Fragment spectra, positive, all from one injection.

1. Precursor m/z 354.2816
{"ms2": [[354.277, 999, "C24H36NO+ (precursor)"], [172.076, 294, "C11H10NO+"], [173.082, 249], [159.069, 241], [202.985, 108], [252.191, 99], [185.085, 96], [228.143, 91], [171.068, 88], [186.089, 85], [189.004, 79], [152.998, 76], [212.102, 71], [352.269, 71], [282.217, 59], [170.993, 54]]}
What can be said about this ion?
C24H36NO+; most likely C24H35NO as [M+H]+. No structure assigned. This scan alone may not settle the call. Confidence 0.74. RT = 349 s.
Chance of each structure for C24H35NO [M+H]+: 1-methyl-2-[(Z)-tetradec-4-enyl]quinolin-4-one, CCCCCCCCCC=CCCCc1cc(=O)c2ccccc2n1C (0.05) | CCCCCC=CCCCCCCCCc1cc(=O)c2ccccc2[nH]1 (in silico) (0.04) | 1-methyl-2-[(Z)-tetradec-5-enyl]quinolin-4-one, CCCCCCCCC=CCCCCc1cc(=O)c2ccccc2n1C (0.03) | other (0.88)

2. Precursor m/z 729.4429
{"ms2": [[729.437, 999, "C36H66NaO13+ (precursor)"], [315.105, 650], [437.320, 536, "C24H46NaO5+"], [239.157, 256], [531.276, 200], [685.432, 192], [240.162, 138], [334.121, 129], [686.442, 118], [316.108, 112], [583.387, 112], [385.220, 105], [169.050, 93, "C8H9O4+"], [149.098, 58, "C10H13O+"], [183.007, 56], [497.284, 56], [317.112, 54], [376.340, 52]]}
Which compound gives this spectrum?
C36H66NaO13+; most likely C36H66O13 as [M+Na]+. No structure assigned. This scan alone may not settle the call. Confidence 0.80. RT = 355 s.
Chance of each structure for C36H66O13 [M+Na]+: CCCCCCCCCC(CC(=O)O)OC(=O)CC(CCCCCCCCC)OC1OC(C)C(O)C(O)C1OC1OC(C)C(O)C(O)C1O (0.35) | other (0.65)

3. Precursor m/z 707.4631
{"ms2": [[181.159, 999, "C12H21O+"], [199.170, 935, "C12H23O2+"], [163.148, 763, "C12H19+"], [239.095, 364], [200.169, 144], [171.063, 130], [153.124, 120], [276.119, 118], [153.053, 113, "C8H9O3+"], [182.165, 113], [183.067, 101, "C9H11O4+"], [209.195, 99], [171.140, 95], [293.128, 94], [143.112, 90], [227.202, 90, "C14H27O2+"], [125.100, 80], [201.073, 75, "C9H13O5+"]]}
What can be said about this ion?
Tentative composition C36H67O13+. This scan alone may not settle the call. Confidence 0.73. RT = 355 s.
Chance of each structure for C36H66O13 [M+H]+: CCCCCCCCCC(CC(=O)O)OC(=O)CC(CCCCCCCCC)OC1OC(C)C(O)C(O)C1OC1OC(C)C(O)C(O)C1O (0.13) | other (0.87)

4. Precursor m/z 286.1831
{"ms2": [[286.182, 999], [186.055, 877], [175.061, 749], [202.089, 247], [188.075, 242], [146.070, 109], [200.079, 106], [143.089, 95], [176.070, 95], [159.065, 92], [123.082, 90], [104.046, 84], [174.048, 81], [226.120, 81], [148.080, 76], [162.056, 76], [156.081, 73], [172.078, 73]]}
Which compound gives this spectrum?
Tentative composition C18H24NO2+. This scan alone may not settle the call. RT = 371 s

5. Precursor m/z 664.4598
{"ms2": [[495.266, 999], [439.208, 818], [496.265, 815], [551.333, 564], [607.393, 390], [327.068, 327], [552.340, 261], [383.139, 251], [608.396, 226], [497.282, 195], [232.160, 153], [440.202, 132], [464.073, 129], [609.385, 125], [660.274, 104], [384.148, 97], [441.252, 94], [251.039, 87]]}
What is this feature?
[M+H]+ of C42H63O4P; best candidate, uncertain: Tris(2,4-di-tert-butylphenyl)phosphate, CC(C)(C)c1ccc(OP(=O)(Oc2ccc(C(C)(C)C)cc2C(C)(C)C)Oc2ccc(C(C)(C)C)cc2C(C)(C)C)c(C(C)(C)C)c1. The selected precursor is its M+1 isotope peak. Confidence 0.60. RT = 372 s

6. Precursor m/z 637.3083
{"ms2": [[581.240, 999, "C29H43O8P2+ (C4H8 lost)"], [337.024, 491], [393.089, 370, "C15H23O8P2+"], [525.182, 280, "C25H35O8P2+"], [637.311, 198, "C33H51O8P2+ (precursor)"], [582.247, 177], [147.116, 130, "C11H15+"], [469.113, 109, "C21H27O8P2+"], [239.045, 105], [283.113, 75, "C21H15O+"], [526.182, 68], [338.032, 56], [260.999, 52], [394.084, 47], [351.168, 45], [583.247, 44], [395.087, 42], [134.101, 40]]}
What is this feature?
Tentative composition C33H51O8P2+. Confidence 0.58. RT = 373 s.
Chance of each structure for C33H50O8P2 [M+H]+: CC(C)(C)c1ccc(OP2(=O)OCC3(CO2)COP(=O)(Oc2ccc(C(C)(C)C)cc2C(C)(C)C)OC3)c(C(C)(C)C)c1 (0.47) | other (0.53)

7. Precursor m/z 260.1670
{"ms2": [[260.167, 999, "C16H22NO2+ (precursor)"], [175.062, 346], [186.060, 148], [146.059, 97, "C9H8NO+"], [188.072, 78, "C11H10NO2+ (C5H12 lost)"], [204.093, 70], [162.053, 66], [176.079, 60], [258.150, 60], [134.056, 58], [147.068, 56], [129.056, 54], [200.080, 54], [202.077, 47], [172.077, 45, "C11H10NO+ (C5H12O lost)"], [159.072, 39], [187.062, 35]]}
Which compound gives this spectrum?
Tentative composition C16H22NO2+. This scan alone may not settle the call. Confidence 0.71. RT = 378 s.
Chance of each structure for C16H21NO2 [M+H]+: 2-heptyl-3-hydroxy-4(1H)-Quinolone, CCCCCCCc1nc2ccccc2c(O)c1O (0.16) | other (0.84)

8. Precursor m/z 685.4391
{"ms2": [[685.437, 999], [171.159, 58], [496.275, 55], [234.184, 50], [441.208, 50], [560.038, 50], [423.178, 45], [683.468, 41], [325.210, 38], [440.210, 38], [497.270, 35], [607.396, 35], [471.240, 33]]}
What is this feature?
Ion formula C42H63NaO4P+; adduct and structure open. This ion alone may not settle the call. RT = 384 s

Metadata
Species: Pseudomonas aeruginosa
MS platform: microTOF LC
Study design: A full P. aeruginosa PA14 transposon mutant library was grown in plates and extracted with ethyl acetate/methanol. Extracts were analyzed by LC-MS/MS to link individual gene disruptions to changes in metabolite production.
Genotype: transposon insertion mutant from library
Strain: PA14
Extract: ethyl acetate/methanol
Title: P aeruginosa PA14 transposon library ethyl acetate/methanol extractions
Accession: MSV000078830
